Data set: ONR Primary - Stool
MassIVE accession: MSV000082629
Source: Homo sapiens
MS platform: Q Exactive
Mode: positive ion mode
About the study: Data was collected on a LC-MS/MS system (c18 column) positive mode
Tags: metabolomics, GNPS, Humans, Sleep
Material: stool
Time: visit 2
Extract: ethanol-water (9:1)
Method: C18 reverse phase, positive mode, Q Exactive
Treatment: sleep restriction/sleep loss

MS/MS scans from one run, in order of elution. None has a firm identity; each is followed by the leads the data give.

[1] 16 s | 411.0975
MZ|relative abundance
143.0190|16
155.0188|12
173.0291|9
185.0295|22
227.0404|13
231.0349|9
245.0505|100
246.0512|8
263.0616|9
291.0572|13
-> Candidate ion formulas, none certain: C19H18F3N2O3S+ (score 0.42, explains 100%); C12H19N4O12+ (score 0.09, explains 96%).

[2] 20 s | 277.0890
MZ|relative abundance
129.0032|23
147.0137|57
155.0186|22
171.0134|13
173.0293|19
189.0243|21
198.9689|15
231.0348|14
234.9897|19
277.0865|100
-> No annotation.

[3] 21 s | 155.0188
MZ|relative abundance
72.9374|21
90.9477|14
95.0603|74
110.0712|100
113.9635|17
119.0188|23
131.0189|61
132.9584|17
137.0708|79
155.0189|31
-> Unassigned.

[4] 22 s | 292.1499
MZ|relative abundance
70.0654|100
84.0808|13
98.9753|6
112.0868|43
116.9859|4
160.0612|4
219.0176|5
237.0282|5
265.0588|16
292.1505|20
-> Candidate ion formulas, none certain: C11H22N3O6+ (score 0.21, explains 52%). Neutral losses: C6H12O6 to 112.0868. Fragments with one fitting formula: 112.0868 C5H10N3+, 84.0808 C5H10N+, 70.0654 C4H8N+. Possible markers: 70.0654 (proline immonium).

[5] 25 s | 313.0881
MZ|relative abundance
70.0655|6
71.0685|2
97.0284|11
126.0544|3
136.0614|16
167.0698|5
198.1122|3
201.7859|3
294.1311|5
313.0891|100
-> Candidate ion formulas, none certain: C10H13N6O6+ (score 0.38, explains 69%). Fragments with one fitting formula: 136.0614 C5H6N5+, 97.0284 C5H5O2+, 70.0655 C4H8N+. Possible markers: 136.0614 (protonated adenine), 70.0655 (proline immonium).

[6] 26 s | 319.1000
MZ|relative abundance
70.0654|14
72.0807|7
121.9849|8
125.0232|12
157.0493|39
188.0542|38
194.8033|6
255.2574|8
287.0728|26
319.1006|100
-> Fragments with one fitting formula: 125.0232 C6H5O3+, 72.0807 C4H10N+, 70.0654 C4H8N+. Possible markers: 70.0654 (proline immonium).

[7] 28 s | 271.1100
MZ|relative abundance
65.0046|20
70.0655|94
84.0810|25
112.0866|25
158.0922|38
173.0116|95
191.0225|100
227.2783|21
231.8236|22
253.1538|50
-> Fragments with one fitting formula: 84.0810 C5H10N+, 70.0655 C4H8N+. Possible markers: 84.0810 (lysine or pipecolate immonium), 70.0655 (proline immonium).

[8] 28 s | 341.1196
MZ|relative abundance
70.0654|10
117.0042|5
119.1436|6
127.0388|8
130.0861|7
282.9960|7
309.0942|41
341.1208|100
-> Neutral losses: CH4O to 309.0942. Fragments with one fitting formula: 130.0861 C6H12NO2+, 127.0388 C6H7O3+, 70.0654 C4H8N+. Possible markers: 70.0654 (proline immonium).

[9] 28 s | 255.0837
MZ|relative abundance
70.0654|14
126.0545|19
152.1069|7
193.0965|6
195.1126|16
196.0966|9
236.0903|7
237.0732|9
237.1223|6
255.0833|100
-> Neutral losses: H2O to 237.0732. Fragments with one fitting formula: 70.0654 C4H8N+. Possible markers: 70.0654 (proline immonium).

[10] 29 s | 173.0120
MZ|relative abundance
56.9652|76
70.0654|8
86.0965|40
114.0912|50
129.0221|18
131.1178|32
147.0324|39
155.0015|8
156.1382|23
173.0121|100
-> Neutral losses: H2O to 155.0015, CO2 to 129.0221.

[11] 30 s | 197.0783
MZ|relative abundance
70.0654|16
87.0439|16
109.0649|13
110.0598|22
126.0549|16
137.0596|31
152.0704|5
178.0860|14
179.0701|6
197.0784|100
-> Fragments with one fitting formula: 152.0704 C8H10NO2+, 126.0549 C6H8NO2+, 87.0439 C4H7O2+.

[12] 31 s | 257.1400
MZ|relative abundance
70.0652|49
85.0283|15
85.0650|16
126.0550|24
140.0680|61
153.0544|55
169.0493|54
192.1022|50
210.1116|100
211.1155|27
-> Fragments with one fitting formula: 153.0544 C8H9O3+, 85.0650 C5H9O+, 85.0283 C4H5O2+, 70.0652 C4H8N+. Possible markers: 70.0652 (proline immonium).

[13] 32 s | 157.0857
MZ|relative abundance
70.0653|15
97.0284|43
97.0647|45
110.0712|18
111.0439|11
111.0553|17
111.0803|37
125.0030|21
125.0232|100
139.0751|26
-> Neutral losses: H2O to 139.0751, CH2O2 to 111.0803, C2H6O to 111.0439, C2H4O2 to 97.0647. Fragments with one fitting formula: 111.0803 C7H11O+, 111.0553 C5H7N2O+, 111.0439 C6H7O2+, 110.0712 C5H8N3+, 97.0647 C6H9O+, 97.0284 C5H5O2+. Possible markers: 110.0712 (histidine immonium).

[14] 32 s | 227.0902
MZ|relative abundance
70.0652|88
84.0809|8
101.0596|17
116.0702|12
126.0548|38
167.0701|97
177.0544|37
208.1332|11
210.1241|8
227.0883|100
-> Neutral losses: C2H4O2 to 167.0701. Fragments with one fitting formula: 116.0702 C5H10NO2+, 101.0596 C5H9O2+, 84.0809 C5H10N+, 70.0652 C4H8N+. Possible markers: 70.0652 (proline immonium).

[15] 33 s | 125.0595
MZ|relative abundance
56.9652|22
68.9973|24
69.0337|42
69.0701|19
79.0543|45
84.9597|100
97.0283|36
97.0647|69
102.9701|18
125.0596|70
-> Neutral losses: CO to 97.0647, C2H4 to 97.0283, CH2O2 to 79.0543, C4H8 to 68.9973. Fragments with one fitting formula: 97.0647 C6H9O+, 97.0283 C5H5O2+, 79.0543 C6H7+, 69.0701 C5H9+, 69.0337 C4H5O+.

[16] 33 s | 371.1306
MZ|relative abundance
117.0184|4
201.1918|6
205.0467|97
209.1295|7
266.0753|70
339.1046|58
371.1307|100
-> Candidate ion formulas, none certain: C15H24NaO9+ (score 0.69, explains 93%). If right, neutral C15H24O9, [M+Na]+. If C15H24NaO9+: fragments: 339.1046 C14H20NaO8+, 205.0467 C9H10NaO4+, 117.0184 C4H5O4+. Neutral losses: CH4O to 339.1046.

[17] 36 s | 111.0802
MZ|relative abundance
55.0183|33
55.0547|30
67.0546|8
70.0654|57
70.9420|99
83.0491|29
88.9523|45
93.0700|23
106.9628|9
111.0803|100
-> Neutral losses: H2O to 93.0700, C2H4 to 83.0491, C4H8 to 55.0183. Fragments with one fitting formula: 93.0700 C7H9+, 83.0491 C5H7O+, 70.0654 C4H8N+, 67.0546 C5H7+, 55.0547 C4H7+, 55.0183 C3H3O+. Possible markers: 70.0654 (proline immonium).

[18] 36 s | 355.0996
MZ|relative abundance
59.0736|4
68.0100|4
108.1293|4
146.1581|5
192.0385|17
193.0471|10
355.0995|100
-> Ion formula probably C14H20NaO9+. Estimated probability 0.74.
Fragment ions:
  355.0995 C14H20NaO9+ precursor
  193.0471 C8H10NaO4+ loss of C6H10O5
  192.0385 C8H9NaO4+•
Candidates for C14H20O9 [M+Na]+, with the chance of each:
  Koaburaside, COc1cc(OC2OC(CO)C(O)C(O)C2O)cc(OC)c1O (0.27)
  COc1ccc(O)c(OC2OC(CO)C(O)C(O)C2O)c1OC (0.09)
  COc1c(OC2OC(CO)C(O)C(O)C2O)ccc(CO)c1O (0.05)
  none of these (0.59)

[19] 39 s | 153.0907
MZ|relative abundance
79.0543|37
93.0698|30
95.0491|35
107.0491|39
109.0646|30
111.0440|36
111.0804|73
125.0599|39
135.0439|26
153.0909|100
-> C9H13O2+; most likely C9H12O2 as [M+H]+. No structure assigned. Estimated probability 0.75.
Fragment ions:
  153.0909 C9H13O2+ precursor
  125.0599 C7H9O2+ loss of C2H4
  111.0804 C7H11O+ loss of C2H2O
  111.0440 C6H7O2+ loss of C3H6
  109.0646 C7H9O+ loss of C2H4O
  107.0491 C7H7O+ loss of C2H6O
  95.0491 C6H7O+ loss of C3H6O
  93.0698 C7H9+ loss of C2H4O2
  79.0543 C6H7+ loss of C3H6O2
Candidates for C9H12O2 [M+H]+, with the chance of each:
  Cc1ccc(C(C)CC=O)o1 (0.17)
  none of these (0.83)

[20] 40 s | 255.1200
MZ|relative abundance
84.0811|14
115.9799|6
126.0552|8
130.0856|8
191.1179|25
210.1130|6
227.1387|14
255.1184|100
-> Fragments with one fitting formula: 84.0811 C5H10N+. Possible markers: 84.0811 (lysine or pipecolate immonium).

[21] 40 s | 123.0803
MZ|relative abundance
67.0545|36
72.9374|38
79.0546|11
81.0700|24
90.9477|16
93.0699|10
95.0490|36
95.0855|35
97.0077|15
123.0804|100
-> The ion is C8H11O+. Estimated probability 1.00.
Fragment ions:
  123.0804 C8H11O+ precursor
  95.0855 C7H11+ loss of CO
  95.0490 C6H7O+ loss of C2H4
  93.0699 C7H9+ loss of CH2O
  81.0700 C6H9+ loss of C2H2O
  79.0546 C6H7+ loss of C2H4O
  67.0545 C5H7+ loss of C3H4O

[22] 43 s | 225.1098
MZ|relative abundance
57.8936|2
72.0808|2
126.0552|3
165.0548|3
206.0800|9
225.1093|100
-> Fragments with one fitting formula: 72.0808 C4H10N+.

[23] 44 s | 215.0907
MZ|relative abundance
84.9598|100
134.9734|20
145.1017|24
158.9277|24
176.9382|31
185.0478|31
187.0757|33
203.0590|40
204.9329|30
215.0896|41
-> Ion formula probably C10H15O5+. Another ion of the same compound would help confirm this.

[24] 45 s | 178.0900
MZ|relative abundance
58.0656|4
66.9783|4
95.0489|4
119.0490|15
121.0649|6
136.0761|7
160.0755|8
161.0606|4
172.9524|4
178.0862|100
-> Fragments with one fitting formula: 58.0656 C3H8N+.

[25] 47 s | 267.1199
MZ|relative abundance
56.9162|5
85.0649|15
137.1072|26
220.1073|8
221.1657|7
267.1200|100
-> Ion formula probably C12H20NaO5+. Possibly formed in the source.

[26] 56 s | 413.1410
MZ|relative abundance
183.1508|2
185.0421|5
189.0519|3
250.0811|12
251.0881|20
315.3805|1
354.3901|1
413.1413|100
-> [M+Na]+ of C17H26O10; a weak lead is COc1cc(CC(O)CO)cc(OC)c1OC1OC(CO)C(O)C(O)C1O or something close to it. Estimated probability 0.62.
Fragment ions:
  413.1413 C17H26NaO10+ precursor
  251.0881 C11H16NaO5+ loss of C6H10O5
  250.0811 C11H15NaO5+•
  189.0519 C9H10NaO3+
  185.0421 C6H10NaO5+
Candidates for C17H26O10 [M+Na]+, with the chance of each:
  COc1cc(CC(O)CO)cc(OC)c1OC1OC(CO)C(O)C(O)C1O (0.62)
  none of these (0.38)

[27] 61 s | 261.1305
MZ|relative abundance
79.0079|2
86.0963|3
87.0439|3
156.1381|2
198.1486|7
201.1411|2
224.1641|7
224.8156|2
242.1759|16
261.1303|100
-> Fragments with one fitting formula: 156.1381 C9H18NO+, 86.0963 C5H12N+. Possible markers: 86.0963 (leucine or isoleucine immonium).

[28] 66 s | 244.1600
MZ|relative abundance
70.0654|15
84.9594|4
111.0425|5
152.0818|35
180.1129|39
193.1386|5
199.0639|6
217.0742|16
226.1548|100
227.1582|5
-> Unknown.

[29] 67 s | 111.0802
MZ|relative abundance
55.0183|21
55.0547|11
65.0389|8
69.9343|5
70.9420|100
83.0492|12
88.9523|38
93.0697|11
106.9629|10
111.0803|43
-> Ion formula probably C7H11O+. Much of the strong signal is not assigned to this ion.

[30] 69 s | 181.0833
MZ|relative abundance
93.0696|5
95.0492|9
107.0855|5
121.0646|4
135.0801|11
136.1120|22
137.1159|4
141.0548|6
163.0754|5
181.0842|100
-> Ion formula probably C8H14NaO3+. This spectrum alone may not be enough to confirm it.

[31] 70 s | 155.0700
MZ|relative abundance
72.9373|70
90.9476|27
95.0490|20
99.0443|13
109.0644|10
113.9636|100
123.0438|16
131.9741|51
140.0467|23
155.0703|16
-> C8H11O3+; most likely C8H10O3 as [M+H]+. No structure assigned. Much of the strong signal is not assigned to this ion.

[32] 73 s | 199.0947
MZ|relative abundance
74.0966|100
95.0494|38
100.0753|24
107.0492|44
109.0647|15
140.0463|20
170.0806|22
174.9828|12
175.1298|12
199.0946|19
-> Fragments with one fitting formula: 109.0647 C7H9O+, 107.0492 C7H7O+.

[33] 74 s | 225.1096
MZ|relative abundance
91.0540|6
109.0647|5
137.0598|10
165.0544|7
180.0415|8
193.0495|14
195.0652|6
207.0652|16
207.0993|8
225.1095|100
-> Neutral losses: H2O to 207.0993.

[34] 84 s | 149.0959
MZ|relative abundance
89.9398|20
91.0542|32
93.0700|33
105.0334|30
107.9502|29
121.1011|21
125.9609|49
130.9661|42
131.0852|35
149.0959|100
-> The ion is C10H13O+. Estimated probability 1.00.
Fragment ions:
  149.0959 C10H13O+ precursor
  131.0852 C10H11+ loss of H2O
  121.1011 C9H13+ loss of CO
  105.0334 C7H5O+ loss of C3H8
  93.0700 C7H9+ loss of C3H4O
  91.0542 C7H7+ loss of C3H6O
